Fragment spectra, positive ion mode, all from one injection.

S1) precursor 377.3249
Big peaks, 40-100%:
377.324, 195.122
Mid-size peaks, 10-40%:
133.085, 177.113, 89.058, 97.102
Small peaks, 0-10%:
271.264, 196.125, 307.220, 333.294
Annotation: [M+H]+ of C21H44O5; a weak lead is 2-[2-[2-(2-tridecoxyethoxy)ethoxy]ethoxy]ethanol, CCCCCCCCCCCCCOCCOCCOCCOCCO or something close to it. Eluted at 7.1 min.
Ranked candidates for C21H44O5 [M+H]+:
2-[2-[2-(2-tridecoxyethoxy)ethoxy]ethoxy]ethanol, CCCCCCCCCCCCCOCCOCCOCCOCCO 0.54
2-[2-[2-[2-(11-methyldodecoxy)ethoxy]ethoxy]ethoxy]ethanol, CC(C)CCCCCCCCCCOCCOCCOCCOCCO 0.04
not listed 0.42
Annotated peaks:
m/z 97.102 C7H13+
m/z 195.122 C8H19O5+ (loss of C13H26)
m/z 271.264 C17H35O2+ (loss of C4H10O3)
m/z 377.324 C21H45O5+ precursor

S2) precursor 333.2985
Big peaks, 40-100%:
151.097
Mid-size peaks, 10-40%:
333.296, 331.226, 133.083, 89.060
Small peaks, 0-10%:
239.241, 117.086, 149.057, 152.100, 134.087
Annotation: Likely formula C19H40O4 ([M+H]+, ion C19H41O4+). A better scan would help confirm this. Eluted at 7.1 min.
Ranked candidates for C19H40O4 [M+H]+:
2-[2-(2-tridecoxyethoxy)ethoxy]ethanol, CCCCCCCCCCCCCOCCOCCOCCO 0.31
2-[2-(2-tridecan-5-yloxyethoxy)ethoxy]ethanol, CCCCCCCCC(CCCC)OCCOCCOCCO 0.04
2-[2-(2-tridecan-6-yloxyethoxy)ethoxy]ethanol, CCCCCCCC(CCCCC)OCCOCCOCCO 0.04
2-[2-[2-(2-pentyloctoxy)ethoxy]ethoxy]ethanol, CCCCCCC(CCCCC)COCCOCCOCCO 0.03
1-[2-[2-(2-hexoxyethoxy)ethoxy]ethoxy]heptane, CCCCCCCOCCOCCOCCOCCCCCC 0.03
not listed 0.55
Annotated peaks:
m/z 151.097 C6H15O4+ (loss of C13H26)
m/z 333.296 C19H41O4+ precursor

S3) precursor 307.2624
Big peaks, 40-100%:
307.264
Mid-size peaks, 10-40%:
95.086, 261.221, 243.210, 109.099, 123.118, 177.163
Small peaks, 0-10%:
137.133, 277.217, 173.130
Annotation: A weak lead: FA 18:3 ethyl ester, C20H34O2, [M+H]+. Eluted at 7.1 min.
Annotated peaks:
m/z 95.086 C7H11+
m/z 123.118 C9H15+ (loss of C11H20O2)
m/z 137.133 C10H17+ (loss of C10H18O2)
m/z 177.163 C13H21+ (loss of C7H14O2)
m/z 243.210 C18H27+ (loss of C2H8O2)
m/z 261.221 C18H29O+ (loss of C2H6O)
m/z 277.217 C18H29O2+ (loss of C2H6)
m/z 307.264 C20H35O2+ precursor

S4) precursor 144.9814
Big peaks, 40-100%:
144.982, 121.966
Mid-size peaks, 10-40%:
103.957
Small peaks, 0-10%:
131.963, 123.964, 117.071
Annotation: Reads as inorganic or metal-containing ion. Eluted at 7.1 min.

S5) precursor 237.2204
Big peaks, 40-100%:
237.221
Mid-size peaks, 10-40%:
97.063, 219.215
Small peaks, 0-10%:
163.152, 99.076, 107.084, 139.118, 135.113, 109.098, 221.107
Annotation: Composition C16H29O+; not identified further. May be an in-source fragment. Eluted at 7.1 min.

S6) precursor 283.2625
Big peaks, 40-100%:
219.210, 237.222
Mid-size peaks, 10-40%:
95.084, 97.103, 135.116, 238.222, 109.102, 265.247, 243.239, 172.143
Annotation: Mass differences fit C2H6O to 237.222. Tentative formulas, best first: C18H35O2+ (score 0.51, explains 47%). If right, neutral C18H34O2, [M+H]+. Under C18H35O2+: fragment formulas: 237.222 C16H29O+, 219.210 C16H27+, 135.116 C10H15+, 109.102 C8H13+. Eluted at 7.1 min.

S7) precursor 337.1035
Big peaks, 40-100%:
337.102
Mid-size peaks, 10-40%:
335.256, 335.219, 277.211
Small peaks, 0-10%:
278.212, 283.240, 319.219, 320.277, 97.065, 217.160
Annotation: Best ion formula, uncertain: C18H18NaO5+. This ion alone may not settle the call. Eluted at 7.1 min.

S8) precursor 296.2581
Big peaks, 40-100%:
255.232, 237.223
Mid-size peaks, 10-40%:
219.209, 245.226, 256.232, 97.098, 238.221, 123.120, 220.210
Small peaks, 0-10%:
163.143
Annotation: Best ion formula, uncertain: C18H34NO2+. A better scan would help confirm this. Eluted at 7.2 min.
Annotated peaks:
m/z 219.209 C16H27+ (loss of C2H7NO2)
m/z 237.223 C16H29O+ (loss of C2H5NO)
m/z 255.232 C16H31O2+ (loss of C2H3N)

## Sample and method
Organism: Homo sapiens
MS platform: maXis
Study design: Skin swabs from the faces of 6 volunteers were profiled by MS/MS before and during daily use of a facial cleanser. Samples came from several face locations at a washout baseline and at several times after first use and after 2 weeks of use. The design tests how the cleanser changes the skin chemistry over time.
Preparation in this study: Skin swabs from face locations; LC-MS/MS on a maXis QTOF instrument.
Treatment: Colgate facial cleanser
Time: day 1, 24 hours after first use
Material: facial skin swab
Study: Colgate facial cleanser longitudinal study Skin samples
